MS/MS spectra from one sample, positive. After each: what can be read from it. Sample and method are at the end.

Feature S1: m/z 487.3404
MEDIUM (10-30%): 205.158 [C14H21O+]; 147.117; 133.102; 217.160; 189.165; 175.149; 233.155; 121.102; 159.116 [C12H15+]; 187.148 [C14H19+]; 119.086 [C9H11+]; 185.131; 161.096 [C11H13O+]; 135.118
STRONG (30-70%): 370.250 [C24H34O3+•]; 235.170 [C15H23O2+]; 441.336 [C29H45O3+ (CH2O2 lost)]
VERY STRONG (70-100%): 487.341 [C30H47O5+ precursor]
Annotation: C30H47O5+; most likely C30H46O5 as [M+H]+. No structure assigned. (p = 0.79). Retention 5.1 min.

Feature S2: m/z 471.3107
MEDIUM (10-30%): 455.351; 149.132 [C11H17+]; 201.165; 107.085 [C8H11+]; 145.102; 201.127 [C14H17O+]; 109.101 [C8H13+]
STRONG (30-70%): 173.132 [C13H17+]; 231.174 [C16H23O+]; 175.148 [C13H19+]; 133.103; 135.114; 121.102; 161.131; 119.085 [C9H11+]; 205.158 [C14H21O+]
VERY STRONG (70-100%): 189.163; 235.170 [C15H23O2+]
Annotation: Ion formula probably C29H43O5+. (p = 0.63). Retention 5.3 min.

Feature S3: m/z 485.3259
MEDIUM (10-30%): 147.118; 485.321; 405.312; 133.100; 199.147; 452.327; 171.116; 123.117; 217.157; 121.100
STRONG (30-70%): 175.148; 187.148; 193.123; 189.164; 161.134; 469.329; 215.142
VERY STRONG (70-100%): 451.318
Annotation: Ion formula C30H45O5+; adduct and structure open. Retention 5.2 min.

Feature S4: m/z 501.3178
MEDIUM (10-30%): 173.132 [C13H17+]; 499.300; 483.306; 201.127 [C14H17O+]; 197.133 [C15H17+]; 193.122 [C12H17O2+]; 133.100; 157.099; 121.102; 159.116 [C12H15+]; 147.116; 135.116
STRONG (30-70%): 161.133 [C12H17+]; 187.149 [C14H19+]; 215.143 [C15H19O+]; 149.096 [C10H13O+]; 185.133
VERY STRONG (70-100%): 501.321 [C30H45O6+ precursor]
Annotation: Ion formula C30H45O6+; adduct and structure open. This scan alone may not settle the call. (p = 0.91). Retention 5.1 min.

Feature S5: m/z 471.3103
MEDIUM (10-30%): 251.142 [C18H19O+]; 471.311 [C29H43O5+ precursor]; 171.117 [C13H15+]; 201.164 [C15H21+]; 135.081 [C9H11O+]; 131.086 [C10H11+]
STRONG (30-70%): 295.133; 267.138 [C18H19O2+]; 240.115 [C16H16O2+•]; 133.102; 253.122 [C17H17O2+]; 173.132 [C13H17+]; 195.116 [C15H15+]; 435.288 [C29H39O3+ (2 H2O lost)]; 391.297; 121.100
VERY STRONG (70-100%): 209.132 [C16H17+]; 331.153 [C19H23O5+]
Annotation: Ion formula C29H43O5+; adduct and structure open. This scan alone may not settle the call. (p = 0.95). Retention 5.1 min.
Chance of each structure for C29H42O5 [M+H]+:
C=C1CCC23CCC4(C)C5(C)CCC6C(C)(CO)C(O)CCC6(C)C5C5OC5C4(OC2=O)C3C1, p=17%
something else, p=83%

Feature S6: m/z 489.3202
STRONG (30-70%): 175.149; 189.164 [C14H21+]; 147.116; 135.116; 133.101; 189.092 [C12H13O2+]; 187.150; 203.107 [C13H15O2+]; 203.182; 161.133 [C12H17+]; 487.307; 161.098; 405.314; 452.325; 215.142 [C15H19O+]
VERY STRONG (70-100%): 109.102 [C8H13+]; 487.338; 451.321
Annotation: Ion formula C29H45O6+; adduct and structure open. This scan alone may not settle the call. (p = 0.96). Retention 5.2 min.

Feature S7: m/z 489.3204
STRONG (30-70%): 443.314 [C28H43O4+ (CH2O2 lost)]; 189.092; 203.107 [C13H15O2+]; 397.308 [C27H41O2+ (C2H4O4 lost)]; 161.130; 147.117; 203.144; 121.100; 175.149; 135.117; 203.178; 187.147; 119.087; 189.127 [C13H17O+]; 215.141; 161.095; 133.101
VERY STRONG (70-100%): 109.101 [C8H13+]
Annotation: C29H45O6+; most likely C29H44O6 as [M+H]+. No structure assigned. (p = 0.73). Retention 5.2 min.
Chance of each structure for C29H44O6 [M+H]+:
CC1(C)CCC2(C(=O)O)CCC3=C(CCC4C3(C)CCC3C4(C)CC(O)C(O)C3(C)C(=O)O)C2C1, p=10%
antcin K, C=C(CCC(C)C1CCC2C3=C(C(=O)CC21C)C1(C)CCC(O)C(C)(O)C1CC3O)C(C)C(=O)O, p=6%
something else, p=84%

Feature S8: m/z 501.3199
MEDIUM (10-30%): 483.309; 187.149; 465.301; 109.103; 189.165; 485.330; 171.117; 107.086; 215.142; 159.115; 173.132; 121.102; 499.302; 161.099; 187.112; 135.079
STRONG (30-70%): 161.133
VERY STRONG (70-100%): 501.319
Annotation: Ion formula C30H45O6+; adduct and structure open. Retention 5.1 min.

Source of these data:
Organism or sample type: Atta texana
MS platform: maXis
Sample metadata: setting: fungus garden layer D; extract: dichloromethane-methanol (2:1); method: C18 reversed phase LC, maXis Q-TOF, ESI positive; material: fungus garden
Data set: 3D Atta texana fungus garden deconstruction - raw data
Keywords: Atta texana, Fungus-growing Atta texana
Accession: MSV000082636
